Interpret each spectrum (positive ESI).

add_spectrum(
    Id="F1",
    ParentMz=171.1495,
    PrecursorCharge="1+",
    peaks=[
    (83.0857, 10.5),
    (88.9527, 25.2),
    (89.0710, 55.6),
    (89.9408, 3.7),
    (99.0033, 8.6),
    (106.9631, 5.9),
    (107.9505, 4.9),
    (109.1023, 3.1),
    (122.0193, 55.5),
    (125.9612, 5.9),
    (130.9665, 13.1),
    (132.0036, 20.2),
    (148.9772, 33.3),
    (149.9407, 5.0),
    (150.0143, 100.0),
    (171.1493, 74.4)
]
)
Ion formula probably C9H19N2O+. This spectrum alone may not be enough to confirm it. Some main peaks are unassigned, so the spectrum may be mixed. It comes off at 3.5 min.

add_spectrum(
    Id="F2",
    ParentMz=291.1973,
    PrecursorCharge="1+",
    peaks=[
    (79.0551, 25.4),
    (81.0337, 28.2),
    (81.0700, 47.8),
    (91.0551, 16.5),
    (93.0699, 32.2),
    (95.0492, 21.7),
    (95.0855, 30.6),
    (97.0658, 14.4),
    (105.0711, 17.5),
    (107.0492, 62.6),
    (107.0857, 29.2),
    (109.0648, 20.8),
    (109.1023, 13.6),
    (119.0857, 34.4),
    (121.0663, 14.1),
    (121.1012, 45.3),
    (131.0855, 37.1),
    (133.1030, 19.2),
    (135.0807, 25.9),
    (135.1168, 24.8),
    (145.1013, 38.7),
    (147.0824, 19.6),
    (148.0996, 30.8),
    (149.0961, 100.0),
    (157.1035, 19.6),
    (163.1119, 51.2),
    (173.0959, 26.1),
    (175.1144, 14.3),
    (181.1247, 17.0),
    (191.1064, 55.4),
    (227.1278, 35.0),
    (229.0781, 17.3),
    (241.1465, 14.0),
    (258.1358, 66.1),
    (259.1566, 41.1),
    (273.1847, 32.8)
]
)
By mass alone: 163.1119 C11H15O+, 149.0961 C10H13O+, 145.1013 C11H13+, 135.1168 C10H15+, 135.0807 C9H11O+, 131.0855 C10H11+, 119.0857 C9H11+, 109.0648 C7H9O+, 107.0857 C8H11+, 107.0492 C7H7O+, 95.0855 C7H11+, 95.0492 C6H7O+, 93.0699 C7H9+, 91.0551 C7H7+, 81.0700 C6H9+, 81.0337 C5H5O+, 79.0551 C6H7+. It comes off at 3.5 min.

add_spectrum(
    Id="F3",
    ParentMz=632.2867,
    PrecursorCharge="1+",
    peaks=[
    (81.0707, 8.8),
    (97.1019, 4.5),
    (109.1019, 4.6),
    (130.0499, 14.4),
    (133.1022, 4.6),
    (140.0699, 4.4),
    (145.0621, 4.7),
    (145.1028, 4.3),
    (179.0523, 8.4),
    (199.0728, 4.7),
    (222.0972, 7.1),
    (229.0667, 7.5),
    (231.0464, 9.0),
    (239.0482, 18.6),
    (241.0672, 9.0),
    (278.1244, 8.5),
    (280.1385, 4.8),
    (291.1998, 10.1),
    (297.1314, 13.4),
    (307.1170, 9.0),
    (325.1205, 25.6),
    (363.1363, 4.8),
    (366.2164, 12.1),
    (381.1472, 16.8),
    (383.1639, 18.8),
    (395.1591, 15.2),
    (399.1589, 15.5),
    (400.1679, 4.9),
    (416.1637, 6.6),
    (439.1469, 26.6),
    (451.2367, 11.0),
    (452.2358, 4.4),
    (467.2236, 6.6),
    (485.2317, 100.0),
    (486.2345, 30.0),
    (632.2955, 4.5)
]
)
Ion formula probably C28H46N3O11S+. This scan alone may not settle the call. It comes off at 3.5 min.
Peaks: 81.0707 C6H9+ | 97.1019 C7H13+ | 109.1019 C8H13+ | 130.0499 C5H8NO3+ | 133.1022 C10H13+ | 140.0699 C7H10NO2+ | 179.0523 C10H11OS+ | 222.0972 C8H16NO6+ | 229.0667 C5H13N2O8+ | 278.1244 C11H20NO7+ | 280.1385 C11H22NO7+ | 291.1998 C15H31O3S+ | 297.1314 C19H21OS+ | 307.1170 C16H19O6+ | 325.1205 C15H21N2O4S+ | 363.1363 C18H23N2O4S+ | 381.1472 C18H25N2O5S+ | 383.1639 C18H27N2O5S+ | 439.1469 C20H25NO10+• | 451.2367 C21H39O8S+ | 452.2358 C26H34N3O2S+ | 485.2317 C23H37N2O7S+

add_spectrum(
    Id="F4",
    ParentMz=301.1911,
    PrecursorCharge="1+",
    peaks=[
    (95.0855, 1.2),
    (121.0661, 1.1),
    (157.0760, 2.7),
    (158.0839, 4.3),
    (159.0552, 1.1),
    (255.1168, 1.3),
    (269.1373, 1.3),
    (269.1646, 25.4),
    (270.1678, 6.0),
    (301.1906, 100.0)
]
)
Ion formula probably C18H25N2O2+. It comes off at 3.5 min.
Peaks: 95.0855 C7H11+ | 157.0760 C10H9N2+ | 158.0839 C10H10N2+• | 159.0552 C9H7N2O+ | 269.1646 C17H21N2O+ (loss of CH4O) | 301.1906 C18H25N2O2+ (precursor)

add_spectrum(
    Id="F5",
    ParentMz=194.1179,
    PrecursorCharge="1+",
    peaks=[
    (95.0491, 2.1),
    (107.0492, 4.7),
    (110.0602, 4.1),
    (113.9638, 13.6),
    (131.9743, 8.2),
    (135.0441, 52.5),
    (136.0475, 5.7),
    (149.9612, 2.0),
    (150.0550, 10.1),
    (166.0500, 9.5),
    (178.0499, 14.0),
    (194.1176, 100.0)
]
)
Ion C11H16NO2+, likely [M+H]+ of C11H15NO2; structure open. It comes off at 3.5 min.
Peaks: 95.0491 C6H7O+ (loss of C5H9NO) | 107.0492 C7H7O+ (loss of C4H9NO) | 110.0602 C6H8NO+ (loss of C5H8O) | 135.0441 C8H7O2+ (loss of C3H9N) | 150.0550 C8H8NO2+ (loss of C3H8) | 194.1176 C11H16NO2+ (precursor)

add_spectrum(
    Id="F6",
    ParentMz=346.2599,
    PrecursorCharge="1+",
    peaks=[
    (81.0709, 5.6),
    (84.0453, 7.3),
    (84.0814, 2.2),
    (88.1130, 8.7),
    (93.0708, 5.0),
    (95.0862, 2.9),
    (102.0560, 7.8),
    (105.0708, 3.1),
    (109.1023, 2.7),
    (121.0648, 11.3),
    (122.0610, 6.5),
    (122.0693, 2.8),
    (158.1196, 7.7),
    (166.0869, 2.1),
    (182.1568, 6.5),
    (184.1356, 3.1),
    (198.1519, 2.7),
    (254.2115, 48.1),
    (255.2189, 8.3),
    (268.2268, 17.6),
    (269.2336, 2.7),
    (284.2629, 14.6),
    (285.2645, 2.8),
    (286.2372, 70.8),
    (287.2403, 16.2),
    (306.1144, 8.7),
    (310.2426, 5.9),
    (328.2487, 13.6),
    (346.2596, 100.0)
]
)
Ion formula probably C18H36NO5+. It comes off at 3.3 min.
Peaks: 84.0453 C4H6NO+ | 88.1130 C5H14N+ | 93.0708 C7H9+ | 95.0862 C7H11+ | 105.0708 C8H9+ | 121.0648 C8H9O+ | 122.0610 C7H8NO+ | 254.2115 C15H28NO2+ (loss of C3H8O3) | 268.2268 C16H30NO2+ (loss of C2H6O3) | 286.2372 C16H32NO3+ (loss of C2H4O2) | 328.2487 C18H34NO4+ (loss of H2O) | 346.2596 C18H36NO5+ (precursor)

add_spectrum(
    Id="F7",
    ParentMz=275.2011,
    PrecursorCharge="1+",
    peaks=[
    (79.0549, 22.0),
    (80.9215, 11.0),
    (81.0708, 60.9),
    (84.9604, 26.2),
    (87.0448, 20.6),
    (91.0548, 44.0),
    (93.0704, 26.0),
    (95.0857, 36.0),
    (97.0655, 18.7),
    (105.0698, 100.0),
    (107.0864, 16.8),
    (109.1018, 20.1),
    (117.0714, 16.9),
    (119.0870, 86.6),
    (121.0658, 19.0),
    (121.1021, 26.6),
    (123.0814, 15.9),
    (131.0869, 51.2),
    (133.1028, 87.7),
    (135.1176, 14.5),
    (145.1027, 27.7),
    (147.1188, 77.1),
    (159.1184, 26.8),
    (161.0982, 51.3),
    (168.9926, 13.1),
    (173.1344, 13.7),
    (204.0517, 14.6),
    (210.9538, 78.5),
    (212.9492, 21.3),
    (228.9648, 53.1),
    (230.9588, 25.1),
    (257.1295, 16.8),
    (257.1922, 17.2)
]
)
By mass alone: 135.1176 C10H15+, 109.1018 C8H13+, 107.0864 C8H11+, 105.0698 C8H9+, 97.0655 C6H9O+, 95.0857 C7H11+, 93.0704 C7H9+, 91.0548 C7H7+, 87.0448 C4H7O2+, 79.0549 C6H7+. It comes off at 3.3 min.

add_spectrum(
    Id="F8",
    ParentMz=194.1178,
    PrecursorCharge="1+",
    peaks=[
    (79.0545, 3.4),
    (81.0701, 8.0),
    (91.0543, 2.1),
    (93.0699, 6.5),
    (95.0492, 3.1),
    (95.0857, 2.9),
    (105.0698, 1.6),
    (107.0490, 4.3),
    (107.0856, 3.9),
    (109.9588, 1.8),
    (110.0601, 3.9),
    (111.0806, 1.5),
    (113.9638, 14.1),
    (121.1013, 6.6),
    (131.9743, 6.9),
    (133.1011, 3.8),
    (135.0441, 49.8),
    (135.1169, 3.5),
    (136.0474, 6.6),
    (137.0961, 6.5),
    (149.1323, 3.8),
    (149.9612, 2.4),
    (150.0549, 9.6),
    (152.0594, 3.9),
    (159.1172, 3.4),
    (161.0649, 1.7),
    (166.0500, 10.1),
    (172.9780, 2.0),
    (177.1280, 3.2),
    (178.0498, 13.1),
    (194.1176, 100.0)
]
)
Ion C11H16NO2+, likely [M+H]+ of C11H15NO2; structure open. It comes off at 3.4 min.
Peaks: 79.0545 C6H7+ | 81.0701 C6H9+ | 91.0543 C7H7+ | 93.0699 C7H9+ | 95.0492 C6H7O+ (loss of C5H9NO) | 95.0857 C7H11+ (loss of C4H5NO2) | 107.0490 C7H7O+ (loss of C4H9NO) | 107.0856 C8H11+ (loss of C3H5NO2) | 110.0601 C6H8NO+ (loss of C5H8O) | 133.1011 C10H13+ (loss of CH3NO2) | 135.0441 C8H7O2+ (loss of C3H9N) | 135.1169 C10H15+ (loss of CHNO2) | 137.0961 C9H13O+ (loss of C2H3NO) | 150.0549 C8H8NO2+ (loss of C3H8) | 194.1176 C11H16NO2+ (precursor)

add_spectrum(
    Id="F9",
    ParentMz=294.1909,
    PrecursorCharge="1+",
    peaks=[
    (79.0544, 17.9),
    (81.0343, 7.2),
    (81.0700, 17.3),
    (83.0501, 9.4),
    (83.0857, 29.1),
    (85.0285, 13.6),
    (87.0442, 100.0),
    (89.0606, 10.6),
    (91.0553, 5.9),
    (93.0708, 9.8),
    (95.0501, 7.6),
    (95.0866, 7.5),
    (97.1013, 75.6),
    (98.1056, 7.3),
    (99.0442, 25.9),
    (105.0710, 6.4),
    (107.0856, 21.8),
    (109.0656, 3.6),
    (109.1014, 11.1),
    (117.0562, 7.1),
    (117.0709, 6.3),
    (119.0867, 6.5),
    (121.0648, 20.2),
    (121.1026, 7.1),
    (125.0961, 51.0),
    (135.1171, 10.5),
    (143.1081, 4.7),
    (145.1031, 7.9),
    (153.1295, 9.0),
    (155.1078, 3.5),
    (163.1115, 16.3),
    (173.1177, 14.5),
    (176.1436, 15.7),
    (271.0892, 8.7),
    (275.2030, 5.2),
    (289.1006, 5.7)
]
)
Ion formula probably C13H28NO6+. It comes off at 3.4 min.
Peaks: 79.0544 C6H7+ | 81.0343 C5H5O+ | 81.0700 C6H9+ | 83.0501 C5H7O+ | 83.0857 C6H11+ | 85.0285 C4H5O2+ | 87.0442 C4H7O2+ | 89.0606 C4H9O2+ | 93.0708 C7H9+ | 95.0501 C6H7O+ | 97.1013 C7H13+ | 99.0442 C5H7O2+ | 107.0856 C8H11+ | 109.1014 C8H13+ | 117.0709 C9H9+ | 121.0648 C8H9O+ | 125.0961 C8H13O+ | 135.1171 C10H15+ | 163.1115 C11H15O+ | 173.1177 C9H17O3+ | 176.1436 C12H18N+

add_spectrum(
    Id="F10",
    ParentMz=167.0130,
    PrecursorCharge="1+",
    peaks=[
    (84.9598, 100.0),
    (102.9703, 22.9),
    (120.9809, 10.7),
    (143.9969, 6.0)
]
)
Likely inorganic or metal-containing ion. It comes off at 3.4 min.

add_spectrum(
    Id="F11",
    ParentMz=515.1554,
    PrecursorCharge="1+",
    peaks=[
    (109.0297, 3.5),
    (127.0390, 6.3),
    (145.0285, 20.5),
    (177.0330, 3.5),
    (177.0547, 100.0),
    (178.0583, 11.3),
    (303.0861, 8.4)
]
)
Ion C26H27O11+, likely [M+H]+ of C26H26O11; structure open. It comes off at 3.4 min.
Chance of each structure for C26H28O12 [M+H-H2O]+: COc1cc(C=CC(=O)OC2C(O)C(O)C(O)C(OC(=O)C=Cc3ccc(O)c(OC)c3)C2O)ccc1O, p=0.09 | COc1cc(C=CC(=O)OC2C(O)C(O)C(OC(=O)C=Cc3ccc(O)c(OC)c3)C(O)C2O)ccc1O, p=0.06 | something else, p=0.85
Peaks: 127.0390 C6H7O3+ | 145.0285 C9H5O2+ | 177.0547 C10H9O3+ | 303.0861 C16H15O6+

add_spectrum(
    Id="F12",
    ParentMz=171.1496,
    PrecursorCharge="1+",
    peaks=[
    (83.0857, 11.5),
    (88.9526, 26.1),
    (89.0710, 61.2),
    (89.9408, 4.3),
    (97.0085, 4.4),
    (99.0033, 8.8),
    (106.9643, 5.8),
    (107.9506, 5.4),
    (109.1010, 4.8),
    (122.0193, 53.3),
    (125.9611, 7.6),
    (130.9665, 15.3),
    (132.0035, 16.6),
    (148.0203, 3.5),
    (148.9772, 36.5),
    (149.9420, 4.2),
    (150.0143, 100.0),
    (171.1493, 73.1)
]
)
Ion formula probably C9H19N2O+. This spectrum alone may not be enough to confirm it. Some main peaks are unassigned, so the spectrum may be mixed. It comes off at 3.3 min.

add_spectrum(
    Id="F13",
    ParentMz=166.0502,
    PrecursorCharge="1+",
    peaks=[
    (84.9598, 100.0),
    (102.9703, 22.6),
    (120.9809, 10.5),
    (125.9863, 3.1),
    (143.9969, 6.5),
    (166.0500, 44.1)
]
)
Ion formula probably C8H8NO3+. May be an in-source fragment. Some main peaks are unassigned, so the spectrum may be mixed. It comes off at 3.4 min.

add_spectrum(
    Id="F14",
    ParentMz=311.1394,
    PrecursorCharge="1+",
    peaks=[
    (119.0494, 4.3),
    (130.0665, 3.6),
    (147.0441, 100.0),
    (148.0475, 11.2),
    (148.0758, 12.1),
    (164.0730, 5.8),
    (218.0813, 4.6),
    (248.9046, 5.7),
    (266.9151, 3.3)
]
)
Ion formula probably C18H19N2O3+. It comes off at 3.5 min.
Peaks: 119.0494 C8H7O+ | 147.0441 C9H7O2+ | 148.0758 C9H10NO+ | 218.0813 C12H12NO3+ (loss of C6H7N)

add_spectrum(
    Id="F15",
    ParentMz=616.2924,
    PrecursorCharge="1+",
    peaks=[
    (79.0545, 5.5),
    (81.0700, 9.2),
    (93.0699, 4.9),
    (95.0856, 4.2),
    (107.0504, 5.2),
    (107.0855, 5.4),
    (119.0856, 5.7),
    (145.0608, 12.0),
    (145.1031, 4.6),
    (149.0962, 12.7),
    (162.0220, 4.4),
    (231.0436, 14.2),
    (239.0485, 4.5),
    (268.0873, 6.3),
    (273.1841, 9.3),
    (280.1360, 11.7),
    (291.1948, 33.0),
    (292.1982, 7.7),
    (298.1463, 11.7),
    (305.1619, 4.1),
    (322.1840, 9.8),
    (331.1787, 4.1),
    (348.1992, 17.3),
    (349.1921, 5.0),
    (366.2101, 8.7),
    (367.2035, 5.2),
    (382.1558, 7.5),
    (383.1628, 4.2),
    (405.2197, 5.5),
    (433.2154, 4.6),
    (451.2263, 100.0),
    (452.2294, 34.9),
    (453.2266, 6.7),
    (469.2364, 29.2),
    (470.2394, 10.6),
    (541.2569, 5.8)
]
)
By mass alone: 149.0962 C10H13O+, 145.0608 C5H9N2O3+, 119.0856 C9H11+, 107.0855 C8H11+, 81.0700 C6H9+, 79.0545 C6H7+. It comes off at 3.4 min.

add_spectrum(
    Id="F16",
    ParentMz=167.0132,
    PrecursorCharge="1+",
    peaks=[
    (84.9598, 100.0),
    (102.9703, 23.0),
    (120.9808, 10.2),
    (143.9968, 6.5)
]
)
Likely inorganic or metal-containing ion. It comes off at 3.3 min.

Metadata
Sample origin: Zea mays with Bacillus subtilis
Acquired on: Q-Exactive
Preparation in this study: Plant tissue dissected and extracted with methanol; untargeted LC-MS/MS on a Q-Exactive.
Sample metadata: treatment: Bacillus subtilis inoculation; material: corn plant tissue; extract: methanol
Project: Corn-Bacillus Interaction V
Accession: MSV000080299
